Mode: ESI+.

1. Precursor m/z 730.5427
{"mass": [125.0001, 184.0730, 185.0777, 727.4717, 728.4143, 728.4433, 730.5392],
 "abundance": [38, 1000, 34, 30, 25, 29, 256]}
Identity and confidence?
Ion C40H77NO8P+, likely [M+H]+ of C40H76NO8P; structure open. Likely class: Glycerophospholipids. tR 9.1 min.
Fragment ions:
  m/z 184.0730 C5H15NO4P+
  m/z 730.5392 precursor

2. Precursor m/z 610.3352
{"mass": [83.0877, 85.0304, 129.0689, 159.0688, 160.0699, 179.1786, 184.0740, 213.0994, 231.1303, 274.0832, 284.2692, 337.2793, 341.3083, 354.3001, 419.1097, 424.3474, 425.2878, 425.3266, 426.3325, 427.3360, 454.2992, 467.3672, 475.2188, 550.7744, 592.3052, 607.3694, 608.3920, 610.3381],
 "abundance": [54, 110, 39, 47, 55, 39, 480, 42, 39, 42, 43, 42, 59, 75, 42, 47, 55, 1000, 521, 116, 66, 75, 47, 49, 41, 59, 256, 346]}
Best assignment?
A weak lead: PS 22:1;O, C28H52NO11P, [M+H]+. tR 9.6 min.
Fragment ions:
  m/z 274.0832 C11H17NO5P+
  m/z 354.3001 C21H40NO3+
  m/z 425.2878 C24H41O6+
  m/z 425.3266 C25H45O5+
  m/z 426.3325 C21H49NO5P+
  m/z 610.3381 precursor

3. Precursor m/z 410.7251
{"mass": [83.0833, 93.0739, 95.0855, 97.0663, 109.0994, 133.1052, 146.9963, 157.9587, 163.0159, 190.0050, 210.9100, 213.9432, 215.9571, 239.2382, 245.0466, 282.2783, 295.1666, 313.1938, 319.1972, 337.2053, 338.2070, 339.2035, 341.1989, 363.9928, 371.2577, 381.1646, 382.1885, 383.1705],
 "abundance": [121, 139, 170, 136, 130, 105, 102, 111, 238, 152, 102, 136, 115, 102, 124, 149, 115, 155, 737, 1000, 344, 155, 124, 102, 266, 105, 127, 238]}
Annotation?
No annotation. tR 10.0 min.

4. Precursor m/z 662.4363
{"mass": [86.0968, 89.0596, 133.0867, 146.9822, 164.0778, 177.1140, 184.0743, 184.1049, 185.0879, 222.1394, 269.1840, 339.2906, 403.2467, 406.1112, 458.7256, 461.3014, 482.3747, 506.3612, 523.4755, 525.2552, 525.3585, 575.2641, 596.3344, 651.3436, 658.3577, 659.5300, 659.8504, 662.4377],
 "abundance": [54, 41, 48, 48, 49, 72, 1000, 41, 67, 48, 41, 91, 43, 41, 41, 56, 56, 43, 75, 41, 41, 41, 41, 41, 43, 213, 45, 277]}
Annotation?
A weak lead: PS 28:0, C34H66NO10P, [M+H-H2O]+. tR 9.8 min.
Fragment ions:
  m/z 86.0968 C5H12N+
  m/z 184.0743 C12H10NO+
  m/z 461.3014 C24H46O6P+
  m/z 482.3747 C28H53NO3P+
  m/z 506.3612 C26H53NO6P+
  m/z 525.3585 C33H49O5+
  m/z 662.4377 precursor

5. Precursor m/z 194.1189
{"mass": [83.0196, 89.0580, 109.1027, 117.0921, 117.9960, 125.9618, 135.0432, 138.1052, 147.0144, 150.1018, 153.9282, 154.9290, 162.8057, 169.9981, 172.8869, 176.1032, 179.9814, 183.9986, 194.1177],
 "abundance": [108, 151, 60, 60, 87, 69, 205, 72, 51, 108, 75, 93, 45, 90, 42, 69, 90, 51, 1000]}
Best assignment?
Ion formula probably C11H16NO2+. A better scan would help confirm this. tR 8.6 min.

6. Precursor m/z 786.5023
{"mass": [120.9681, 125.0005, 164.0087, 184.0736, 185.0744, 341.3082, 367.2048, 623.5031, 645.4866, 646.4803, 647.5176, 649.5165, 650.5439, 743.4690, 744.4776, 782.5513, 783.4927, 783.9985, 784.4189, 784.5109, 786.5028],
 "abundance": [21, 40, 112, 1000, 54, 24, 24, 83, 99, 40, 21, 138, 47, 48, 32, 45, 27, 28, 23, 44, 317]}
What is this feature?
Ion formula probably C43H74NNaO8P+. tR 9.0 min.
Fragment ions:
  m/z 164.0087 C2H8NNaO4P+
  m/z 649.5165 C41H70NaO4+
  m/z 650.5439 C41H73NNaO3+
  m/z 786.5028 precursor

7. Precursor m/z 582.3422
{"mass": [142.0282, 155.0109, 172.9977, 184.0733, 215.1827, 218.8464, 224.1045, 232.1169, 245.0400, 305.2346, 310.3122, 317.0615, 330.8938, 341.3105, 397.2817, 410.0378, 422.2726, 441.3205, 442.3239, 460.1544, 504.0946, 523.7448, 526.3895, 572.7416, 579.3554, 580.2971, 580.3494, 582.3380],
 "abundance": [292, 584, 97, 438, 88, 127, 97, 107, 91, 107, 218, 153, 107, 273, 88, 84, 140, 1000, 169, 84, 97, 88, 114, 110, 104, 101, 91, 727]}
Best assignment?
Ion formula probably C27H53NO10P+. A better scan would help confirm this. tR 9.4 min.
Fragment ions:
  m/z 155.0109 C3H8O5P+
  m/z 184.0733 C5H15NO4P+
  m/z 224.1045 C8H19NO4P+
  m/z 232.1169 C10H18NO5+
  m/z 245.0400 C6H14O8P+
  m/z 305.2346 C19H31NO2+•
  m/z 317.0615 C9H18O10P+
  m/z 441.3205 C25H45O6+
  m/z 582.3380 precursor

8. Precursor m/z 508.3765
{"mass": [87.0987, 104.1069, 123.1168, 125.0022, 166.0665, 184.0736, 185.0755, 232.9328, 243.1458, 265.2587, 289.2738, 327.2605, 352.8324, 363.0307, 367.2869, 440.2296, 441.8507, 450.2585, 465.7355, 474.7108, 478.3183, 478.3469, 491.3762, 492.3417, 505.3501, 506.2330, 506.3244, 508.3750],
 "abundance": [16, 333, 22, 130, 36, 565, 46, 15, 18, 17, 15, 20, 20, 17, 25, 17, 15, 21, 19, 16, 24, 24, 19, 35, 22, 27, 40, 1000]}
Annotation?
Ion C26H55NO6P+, likely [M+H]+ of C26H54NO6P; structure open. Likely class: Glycerophospholipids. tR 8.9 min.
Fragment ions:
  m/z 104.1069 C5H14NO+
  m/z 184.0736 C5H15NO4P+
  m/z 492.3417 C25H51NO6P+
  m/z 508.3750 precursor

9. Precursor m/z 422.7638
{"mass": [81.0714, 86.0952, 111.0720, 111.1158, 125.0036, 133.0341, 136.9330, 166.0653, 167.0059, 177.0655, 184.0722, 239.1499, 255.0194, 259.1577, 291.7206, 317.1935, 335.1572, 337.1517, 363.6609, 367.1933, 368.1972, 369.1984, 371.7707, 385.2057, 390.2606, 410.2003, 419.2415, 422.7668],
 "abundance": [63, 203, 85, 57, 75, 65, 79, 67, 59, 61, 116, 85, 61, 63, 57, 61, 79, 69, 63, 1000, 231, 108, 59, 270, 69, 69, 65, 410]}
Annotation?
Unknown. tR 11.0 min.

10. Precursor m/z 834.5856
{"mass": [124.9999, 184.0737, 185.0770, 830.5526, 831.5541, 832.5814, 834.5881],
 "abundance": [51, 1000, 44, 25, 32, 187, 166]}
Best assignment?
Probably PC 36:2;O3, C44H84NO11P, as [M+H]+. tR 10.0 min.
Fragment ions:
  m/z 124.9999 C2H6O4P+
  m/z 184.0737 C5H15NO4P+

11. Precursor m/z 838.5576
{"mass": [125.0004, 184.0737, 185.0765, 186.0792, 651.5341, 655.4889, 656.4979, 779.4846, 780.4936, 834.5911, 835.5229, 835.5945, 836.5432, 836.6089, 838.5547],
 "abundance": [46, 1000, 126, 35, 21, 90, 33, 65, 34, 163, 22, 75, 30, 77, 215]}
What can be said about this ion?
Ion formula probably C44H82NNaO10P+. Likely class: Glycerophospholipids. This ion alone may not settle the call. tR 11.2 min.
Fragment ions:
  m/z 779.4846 C41H73NaO10P+
  m/z 838.5547 precursor

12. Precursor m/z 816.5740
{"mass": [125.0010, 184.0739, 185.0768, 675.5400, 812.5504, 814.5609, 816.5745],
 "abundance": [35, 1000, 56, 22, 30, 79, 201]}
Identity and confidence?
Ion formula probably C44H83NO10P+. Likely class: Glycerophospholipids. tR 11.2 min.

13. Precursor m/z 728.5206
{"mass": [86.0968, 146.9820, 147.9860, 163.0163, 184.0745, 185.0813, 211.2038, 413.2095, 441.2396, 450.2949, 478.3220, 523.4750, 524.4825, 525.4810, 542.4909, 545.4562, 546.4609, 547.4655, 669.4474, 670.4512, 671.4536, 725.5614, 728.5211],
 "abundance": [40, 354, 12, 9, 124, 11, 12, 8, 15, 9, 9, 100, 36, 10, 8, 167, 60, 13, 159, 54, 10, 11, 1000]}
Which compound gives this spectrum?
Ion C38H76NNaO8P+, likely [M+Na]+ of C38H76NO8P; structure open. Likely class: Glycerophospholipids. tR 11.2 min.
Fragment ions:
  m/z 86.0968 C5H12N+
  m/z 146.9820 C2H5NaO4P+
  m/z 184.0745 C12H10NO+
  m/z 523.4750 C36H61NO+•
  m/z 524.4825 C36H62NO+
  m/z 669.4474 C35H67NaO8P+
  m/z 728.5211 precursor

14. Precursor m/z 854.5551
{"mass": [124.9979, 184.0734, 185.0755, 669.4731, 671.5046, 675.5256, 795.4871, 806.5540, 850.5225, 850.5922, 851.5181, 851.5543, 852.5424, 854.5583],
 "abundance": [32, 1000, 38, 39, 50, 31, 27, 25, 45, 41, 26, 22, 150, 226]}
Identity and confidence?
Probably PC 38:6;O3, C46H80NO11P, as [M+H]+. tR 10.7 min.
Fragment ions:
  m/z 184.0734 C5H15NO4P+
  m/z 854.5583 precursor

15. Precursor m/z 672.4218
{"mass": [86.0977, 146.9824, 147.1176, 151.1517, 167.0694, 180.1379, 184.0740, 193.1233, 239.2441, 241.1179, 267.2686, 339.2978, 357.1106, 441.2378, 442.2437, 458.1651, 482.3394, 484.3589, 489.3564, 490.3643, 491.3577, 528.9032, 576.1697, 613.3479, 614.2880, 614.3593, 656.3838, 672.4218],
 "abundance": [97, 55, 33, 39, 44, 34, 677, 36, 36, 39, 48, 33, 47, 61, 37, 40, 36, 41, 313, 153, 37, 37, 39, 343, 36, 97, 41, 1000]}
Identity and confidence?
Ion formula probably C33H64NNaO9P+. Likely class: Glycerophospholipids. tR 9.8 min.
Fragment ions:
  m/z 146.9824 C2H5NaO4P+
  m/z 147.1176 C11H15+
  m/z 167.0694 C9H11O3+
  m/z 180.1379 C11H18NO+
  m/z 267.2686 C18H35O+
  m/z 441.2378 C21H39NaO6P+
  m/z 482.3394 C27H49NO4P+
  m/z 613.3479 C30H55NaO9P+
  m/z 656.3838 C32H60NNaO9P+
  m/z 672.4218 precursor

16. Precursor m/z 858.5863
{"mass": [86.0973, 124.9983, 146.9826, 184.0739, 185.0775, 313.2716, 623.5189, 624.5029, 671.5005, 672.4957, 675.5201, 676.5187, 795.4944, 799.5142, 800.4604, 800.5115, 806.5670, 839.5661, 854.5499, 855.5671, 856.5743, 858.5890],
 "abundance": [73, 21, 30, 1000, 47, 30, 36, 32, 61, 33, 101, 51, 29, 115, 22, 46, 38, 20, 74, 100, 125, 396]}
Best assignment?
Neutral losses: C3H9N to 799.5142. tR 10.5 min.

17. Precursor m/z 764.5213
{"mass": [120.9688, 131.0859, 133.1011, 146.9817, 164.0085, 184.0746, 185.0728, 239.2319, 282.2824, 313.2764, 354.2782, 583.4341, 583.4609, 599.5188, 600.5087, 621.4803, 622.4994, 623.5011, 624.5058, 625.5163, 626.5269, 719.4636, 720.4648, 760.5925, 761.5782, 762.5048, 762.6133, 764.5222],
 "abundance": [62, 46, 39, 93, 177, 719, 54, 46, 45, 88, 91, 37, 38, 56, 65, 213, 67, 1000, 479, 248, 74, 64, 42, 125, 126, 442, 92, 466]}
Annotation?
Ion formula probably C43H75NO8P+. Likely class: Glycerophospholipids. tR 11.0 min.
Fragment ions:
  m/z 120.9688 C2H2O4P+
  m/z 131.0859 C10H11+
  m/z 184.0746 C12H10NO+
  m/z 623.5011 C41H67O4+
  m/z 625.5163 C41H69O4+
  m/z 719.4636 C41H68O8P+
  m/z 764.5222 precursor

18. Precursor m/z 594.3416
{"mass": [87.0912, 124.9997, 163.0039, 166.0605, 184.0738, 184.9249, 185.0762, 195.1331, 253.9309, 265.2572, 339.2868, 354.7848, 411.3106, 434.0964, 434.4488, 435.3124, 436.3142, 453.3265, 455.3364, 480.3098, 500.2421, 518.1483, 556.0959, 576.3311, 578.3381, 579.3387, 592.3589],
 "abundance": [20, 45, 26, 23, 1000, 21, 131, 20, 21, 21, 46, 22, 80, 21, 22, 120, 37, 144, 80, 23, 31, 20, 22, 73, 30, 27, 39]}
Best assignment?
Ion formula probably C28H53NO10P+. tR 8.9 min.
Fragment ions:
  m/z 124.9997 C2H6O4P+
  m/z 339.2868 C21H39O3+
  m/z 411.3106 C24H43O5+
  m/z 435.3124 C26H43O5+
  m/z 455.3364 C26H47O6+
  m/z 576.3311 C28H51NO9P+

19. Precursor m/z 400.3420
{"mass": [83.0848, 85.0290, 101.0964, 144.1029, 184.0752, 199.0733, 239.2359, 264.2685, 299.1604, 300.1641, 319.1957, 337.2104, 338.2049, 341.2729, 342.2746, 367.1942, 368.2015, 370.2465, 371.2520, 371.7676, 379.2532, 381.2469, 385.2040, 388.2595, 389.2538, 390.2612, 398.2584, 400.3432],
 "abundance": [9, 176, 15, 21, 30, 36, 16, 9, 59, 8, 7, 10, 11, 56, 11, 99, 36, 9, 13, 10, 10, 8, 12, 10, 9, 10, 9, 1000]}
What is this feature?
The ion is C23H46NO4+. tR 8.8 min.

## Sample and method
Sample origin: Mus musculus
MS platform: Bruker impact HD (Q-TOF)
Study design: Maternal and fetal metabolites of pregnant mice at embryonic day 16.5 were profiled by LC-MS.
Time: embryonic day 16.5
Title: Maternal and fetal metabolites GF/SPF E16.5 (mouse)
